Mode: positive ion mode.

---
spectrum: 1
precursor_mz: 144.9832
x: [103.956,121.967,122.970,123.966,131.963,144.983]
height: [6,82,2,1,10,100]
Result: Ion formula probably C5H2N2NaS+. This scan alone may not settle the call. RT = 9.9 min

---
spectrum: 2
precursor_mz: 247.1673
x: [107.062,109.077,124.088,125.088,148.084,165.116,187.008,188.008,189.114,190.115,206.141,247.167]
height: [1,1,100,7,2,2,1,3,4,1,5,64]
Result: Ion formula probably C12H19N6+. RT = 9.9 min.
Peak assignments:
  124.088: C6H10N3+
  189.114: C10H13N4+
  206.141: C10H16N5+
  247.167: precursor

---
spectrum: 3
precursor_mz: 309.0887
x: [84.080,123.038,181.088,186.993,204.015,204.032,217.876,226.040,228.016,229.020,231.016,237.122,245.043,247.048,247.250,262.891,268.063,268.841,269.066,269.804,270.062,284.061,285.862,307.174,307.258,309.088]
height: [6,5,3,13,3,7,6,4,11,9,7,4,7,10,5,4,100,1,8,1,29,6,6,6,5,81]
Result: Ion formula probably C17H14ClN4+. RT = 9.9 min.
Peak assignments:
  204.032: C10H7ClN3+
  226.040: C14H9ClN+
  268.063: C15H11ClN3+
  309.088: precursor

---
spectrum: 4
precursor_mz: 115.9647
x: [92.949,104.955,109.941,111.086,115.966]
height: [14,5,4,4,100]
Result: Reads as inorganic or metal-containing ion. This scan alone may not settle the call. RT = 10.0 min

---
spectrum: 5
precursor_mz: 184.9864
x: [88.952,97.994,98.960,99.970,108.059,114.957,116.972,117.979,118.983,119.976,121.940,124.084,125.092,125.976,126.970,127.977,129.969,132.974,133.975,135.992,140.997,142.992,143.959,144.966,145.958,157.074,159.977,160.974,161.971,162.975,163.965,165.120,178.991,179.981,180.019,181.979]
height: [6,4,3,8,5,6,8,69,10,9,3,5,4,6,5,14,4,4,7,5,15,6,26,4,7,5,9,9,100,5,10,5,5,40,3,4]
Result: Reads as inorganic or metal-containing ion. RT = 10.0 min

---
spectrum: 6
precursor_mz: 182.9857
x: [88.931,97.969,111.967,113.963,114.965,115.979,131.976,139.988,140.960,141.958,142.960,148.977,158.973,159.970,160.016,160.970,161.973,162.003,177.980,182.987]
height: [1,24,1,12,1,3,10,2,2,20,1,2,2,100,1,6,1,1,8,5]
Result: Reads as inorganic or metal-containing ion. RT = 10.0 min

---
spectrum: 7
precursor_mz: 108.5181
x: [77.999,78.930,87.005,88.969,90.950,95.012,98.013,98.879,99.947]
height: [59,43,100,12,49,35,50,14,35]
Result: Reads as inorganic or metal-containing ion. This scan alone may not settle the call. RT = 10.0 min

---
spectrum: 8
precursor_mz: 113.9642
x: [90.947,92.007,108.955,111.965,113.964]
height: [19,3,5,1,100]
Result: Reads as inorganic or metal-containing ion. RT = 10.0 min

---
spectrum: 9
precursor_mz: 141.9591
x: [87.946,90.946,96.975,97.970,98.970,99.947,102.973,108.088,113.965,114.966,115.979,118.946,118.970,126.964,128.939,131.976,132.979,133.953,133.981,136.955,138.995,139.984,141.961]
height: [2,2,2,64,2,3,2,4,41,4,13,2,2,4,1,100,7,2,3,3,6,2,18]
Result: Reads as inorganic or metal-containing ion. RT = 10.0 min

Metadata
Source: Homo sapiens
Mass spectrometer: maXis
Preparation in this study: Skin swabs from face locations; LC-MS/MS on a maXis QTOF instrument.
Material: facial skin swab
Treatment: Colgate facial cleanser
Time: day 14, 0 hours after use
Dataset: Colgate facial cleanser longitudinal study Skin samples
